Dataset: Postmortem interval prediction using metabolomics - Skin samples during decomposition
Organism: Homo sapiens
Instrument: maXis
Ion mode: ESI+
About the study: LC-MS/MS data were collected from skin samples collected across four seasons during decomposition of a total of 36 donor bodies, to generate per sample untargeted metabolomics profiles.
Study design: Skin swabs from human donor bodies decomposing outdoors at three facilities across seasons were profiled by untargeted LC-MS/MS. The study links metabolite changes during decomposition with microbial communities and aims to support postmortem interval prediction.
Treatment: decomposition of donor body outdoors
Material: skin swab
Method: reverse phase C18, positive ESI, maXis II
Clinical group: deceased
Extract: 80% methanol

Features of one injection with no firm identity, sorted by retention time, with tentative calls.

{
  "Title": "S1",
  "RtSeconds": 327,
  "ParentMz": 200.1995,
  "ms2": {"200.202": [71, "C12H26NO+ (precursor)"], "171.095": 88, "164.882": 26, "156.095": 76, "143.108": 134, "142.166": 79, "141.163": [209, "C10H21+"], "141.130": 90, "141.071": 143, "127.103": 82, "111.113": 74, "99.119": [483, "C7H15+"], "99.081": [65, "C6H11O+"], "86.107": 155, "86.061": [111, "C4H8NO+"], "85.102": [1000, "C6H13+"], "85.078": 93}
}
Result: The ion is C12H26NO+. This scan alone may not settle the call.

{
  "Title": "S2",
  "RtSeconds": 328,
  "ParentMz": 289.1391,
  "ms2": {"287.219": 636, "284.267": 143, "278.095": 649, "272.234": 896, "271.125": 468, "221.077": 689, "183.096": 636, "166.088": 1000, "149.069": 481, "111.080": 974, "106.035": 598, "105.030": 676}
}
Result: Best ion formula, uncertain: C15H22NaO4+. This ion alone may not settle the call.

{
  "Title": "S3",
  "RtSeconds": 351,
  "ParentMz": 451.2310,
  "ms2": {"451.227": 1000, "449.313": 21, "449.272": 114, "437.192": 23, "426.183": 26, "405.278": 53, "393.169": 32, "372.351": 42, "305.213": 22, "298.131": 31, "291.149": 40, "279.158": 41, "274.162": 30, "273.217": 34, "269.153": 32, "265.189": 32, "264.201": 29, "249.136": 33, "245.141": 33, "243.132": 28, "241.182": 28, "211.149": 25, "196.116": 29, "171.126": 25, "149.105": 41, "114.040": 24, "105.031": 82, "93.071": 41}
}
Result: The ion is C22H36NaO8+. This ion alone may not settle the call.

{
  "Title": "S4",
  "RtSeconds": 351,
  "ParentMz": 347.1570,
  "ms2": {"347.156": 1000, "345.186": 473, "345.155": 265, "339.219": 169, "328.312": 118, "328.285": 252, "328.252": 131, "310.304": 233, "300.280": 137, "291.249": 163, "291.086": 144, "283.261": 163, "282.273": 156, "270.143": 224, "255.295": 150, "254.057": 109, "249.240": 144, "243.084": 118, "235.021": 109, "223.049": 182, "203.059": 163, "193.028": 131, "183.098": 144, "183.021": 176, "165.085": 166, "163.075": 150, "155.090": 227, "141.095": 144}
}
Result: Best ion formula, uncertain: C14H29NaO6P+. This ion alone may not settle the call. Much of the strong signal is not assigned to this ion.

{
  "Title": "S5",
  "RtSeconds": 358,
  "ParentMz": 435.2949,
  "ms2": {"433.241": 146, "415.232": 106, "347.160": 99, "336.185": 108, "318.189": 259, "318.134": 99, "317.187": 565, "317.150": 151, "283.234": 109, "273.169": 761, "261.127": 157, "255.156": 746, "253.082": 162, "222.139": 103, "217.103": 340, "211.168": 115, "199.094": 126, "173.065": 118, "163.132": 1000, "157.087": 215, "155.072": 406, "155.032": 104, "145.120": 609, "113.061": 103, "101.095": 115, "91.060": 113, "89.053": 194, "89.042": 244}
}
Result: [M+H]+ of C22H42O8; a weak lead is Bis[2-(2-butoxyethoxy)ethyl] hexandioate, CCCCOCCOCCOC(=O)CCCCC(=O)OCCOCCOCCCC or something close to it.

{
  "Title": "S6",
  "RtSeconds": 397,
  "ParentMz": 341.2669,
  "ms2": {"341.267": [1000, "C20H37O4+ (precursor)"], "339.220": 11, "339.110": 19, "322.280": 11, "301.072": 12, "293.226": 12, "256.198": 12, "239.164": 10, "233.064": 11, "226.115": 19, "201.096": 11, "164.070": 30, "164.026": 12, "163.076": [484, "C10H11O2+"], "136.117": 15, "129.043": 12, "111.044": 17, "107.090": 18, "106.040": 11, "105.034": [98, "C7H5O+"], "101.050": 10}
}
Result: Best ion formula, uncertain: C20H37O4+. This ion alone may not settle the call.

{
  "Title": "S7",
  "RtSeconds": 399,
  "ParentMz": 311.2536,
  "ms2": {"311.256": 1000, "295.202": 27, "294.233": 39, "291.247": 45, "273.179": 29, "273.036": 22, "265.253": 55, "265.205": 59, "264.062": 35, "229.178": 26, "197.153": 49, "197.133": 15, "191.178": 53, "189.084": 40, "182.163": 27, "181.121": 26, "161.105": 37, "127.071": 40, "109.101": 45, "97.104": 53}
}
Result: Best ion formula, uncertain: C19H35O3+. This scan alone may not settle the call.

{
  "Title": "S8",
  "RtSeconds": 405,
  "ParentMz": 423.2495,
  "ms2": {"423.249": [355, "C20H40O7P+ (precursor)"], "421.352": 151, "368.194": 51, "367.187": [183, "C16H32O7P+"], "350.184": 42, "349.179": [119, "C16H30O6P+"], "311.125": [106, "C12H24O7P+"], "294.117": 35, "293.114": [220, "C12H22O6P+"], "255.056": 39, "240.145": 23, "239.148": 143, "238.050": 36, "237.050": [280, "C8H14O6P+"], "199.002": 121, "183.207": 23, "181.991": 52, "180.989": [1000, "C4H6O6P+"], "177.111": 25, "162.979": [76, "C4H4O5P+"], "134.986": 25, "133.087": [52, "C6H13O3+"]}
}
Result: Likely dibutyl 2-dibutoxyphosphorylbutanedioate, CCCCOC(=O)CC(C(=O)OCCCC)P(=O)(OCCCC)OCCCC (C20H39O7P, [M+H]+).
Chance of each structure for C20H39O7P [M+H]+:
dibutyl 2-dibutoxyphosphorylbutanedioate, CCCCOC(=O)CC(C(=O)OCCCC)P(=O)(OCCCC)OCCCC (0.74)
something else (0.26)

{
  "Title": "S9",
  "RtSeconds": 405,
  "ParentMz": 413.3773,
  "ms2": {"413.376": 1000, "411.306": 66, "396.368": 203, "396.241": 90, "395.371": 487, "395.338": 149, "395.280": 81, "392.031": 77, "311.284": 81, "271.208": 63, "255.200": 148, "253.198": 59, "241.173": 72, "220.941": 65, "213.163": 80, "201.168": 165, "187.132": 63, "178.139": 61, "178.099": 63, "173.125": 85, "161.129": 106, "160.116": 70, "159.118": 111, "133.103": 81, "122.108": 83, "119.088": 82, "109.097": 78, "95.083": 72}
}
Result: Best ion formula, uncertain: C29H49O+.

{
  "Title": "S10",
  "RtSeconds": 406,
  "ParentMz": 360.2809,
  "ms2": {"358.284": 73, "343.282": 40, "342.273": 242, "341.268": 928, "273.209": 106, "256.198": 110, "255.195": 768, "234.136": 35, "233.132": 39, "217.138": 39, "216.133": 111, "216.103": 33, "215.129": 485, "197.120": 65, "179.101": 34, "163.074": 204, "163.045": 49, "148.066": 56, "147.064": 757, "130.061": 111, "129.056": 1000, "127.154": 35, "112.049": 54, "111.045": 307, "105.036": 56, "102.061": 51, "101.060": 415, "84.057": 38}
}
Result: Best ion formula, uncertain: C20H39O5+. The selected precursor is its M+1 isotope peak.

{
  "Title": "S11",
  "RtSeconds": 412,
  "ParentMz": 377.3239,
  "ms2": {"377.326": [797, "C21H45O5+ (precursor)"], "361.225": 37, "353.387": 30, "353.177": 35, "309.164": 37, "290.284": 60, "285.001": 44, "271.250": 74, "271.229": 35, "258.168": 39, "215.125": 38, "196.126": 110, "195.124": [1000, "C8H19O5+"], "195.066": 30, "195.051": 45, "183.205": 44, "177.113": 158, "151.106": 36, "141.160": 34, "134.083": 57, "133.087": 233, "133.054": 40, "127.147": 30, "127.135": 33, "113.135": 33, "107.068": 59, "89.062": 272, "89.041": 37}
}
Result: Ion C21H45O5+, likely [M+H]+ of C21H44O5; structure open. This scan alone may not settle the call.
Chance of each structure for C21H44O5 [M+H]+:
2-[2-[2-(2-tridecoxyethoxy)ethoxy]ethoxy]ethanol, CCCCCCCCCCCCCOCCOCCOCCOCCO (0.31)
2-[2-[2-(2-tridecan-6-yloxyethoxy)ethoxy]ethoxy]ethanol, CCCCCCCC(CCCCC)OCCOCCOCCOCCO (0.05)
1-[2-[2-[2-(2-pentoxyethoxy)ethoxy]ethoxy]ethoxy]octane, CCCCCCCCOCCOCCOCCOCCOCCCCC (0.04)
1-[2-[2-[2-(2-hexoxyethoxy)ethoxy]ethoxy]ethoxy]heptane, CCCCCCCOCCOCCOCCOCCOCCCCCC (0.04)
2-[2-[2-(2-tridecan-5-yloxyethoxy)ethoxy]ethoxy]ethanol, CCCCCCCCC(CCCC)OCCOCCOCCOCCO (0.03)
something else (0.53)

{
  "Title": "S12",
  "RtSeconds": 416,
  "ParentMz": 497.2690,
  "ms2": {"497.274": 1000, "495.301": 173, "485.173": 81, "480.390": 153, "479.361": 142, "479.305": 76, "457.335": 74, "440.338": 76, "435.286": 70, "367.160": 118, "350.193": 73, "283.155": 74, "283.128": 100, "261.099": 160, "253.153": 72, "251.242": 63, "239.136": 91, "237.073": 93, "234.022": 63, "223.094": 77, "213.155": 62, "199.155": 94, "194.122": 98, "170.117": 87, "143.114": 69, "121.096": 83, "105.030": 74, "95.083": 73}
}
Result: The ion is C24H42NaO9+. This ion alone may not settle the call.

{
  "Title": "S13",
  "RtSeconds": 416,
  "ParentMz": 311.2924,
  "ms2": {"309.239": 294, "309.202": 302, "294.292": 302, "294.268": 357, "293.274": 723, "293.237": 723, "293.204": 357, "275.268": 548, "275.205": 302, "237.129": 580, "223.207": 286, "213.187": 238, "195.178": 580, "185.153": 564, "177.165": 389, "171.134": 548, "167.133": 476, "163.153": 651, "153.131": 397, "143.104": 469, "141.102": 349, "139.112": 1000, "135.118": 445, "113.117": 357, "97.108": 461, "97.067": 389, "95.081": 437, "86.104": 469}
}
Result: Best ion formula, uncertain: C20H39O2+.

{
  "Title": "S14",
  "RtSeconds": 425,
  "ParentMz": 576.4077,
  "ms2": {"576.406": [313, "C30H58NO9+ (precursor)"], "573.383": 167, "560.393": 282, "559.402": 176, "559.375": 235, "487.325": [283, "C26H47O8+"], "416.242": 210, "412.371": 158, "393.352": [177, "C29H45+"], "386.319": 257, "366.133": 205, "365.134": 918, "359.272": 202, "342.272": 160, "341.269": [1000, "C20H37O4+"], "338.109": 250, "337.104": 970, "325.192": 170, "287.184": [395, "C15H27O5+"], "265.144": [252, "C15H21O4+"], "262.104": 191, "261.112": [560, "C15H17O4+"], "215.123": 364, "201.111": [287, "C10H17O4+"], "188.121": 155, "169.084": 167, "129.054": [398, "C6H9O3+"], "119.087": [158, "C9H11+"]}
}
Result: Ion C30H58NO9+, likely [M+NH4]+ of C30H54O9; structure open. This scan alone may not settle the call.

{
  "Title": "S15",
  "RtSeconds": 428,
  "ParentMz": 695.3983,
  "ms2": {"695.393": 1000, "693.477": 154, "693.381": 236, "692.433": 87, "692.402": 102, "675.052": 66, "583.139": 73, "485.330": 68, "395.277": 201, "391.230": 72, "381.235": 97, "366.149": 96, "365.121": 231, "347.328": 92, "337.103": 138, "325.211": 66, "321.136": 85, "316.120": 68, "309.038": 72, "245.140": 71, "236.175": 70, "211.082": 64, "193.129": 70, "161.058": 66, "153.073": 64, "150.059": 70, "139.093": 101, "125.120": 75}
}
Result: No formula scored well. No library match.
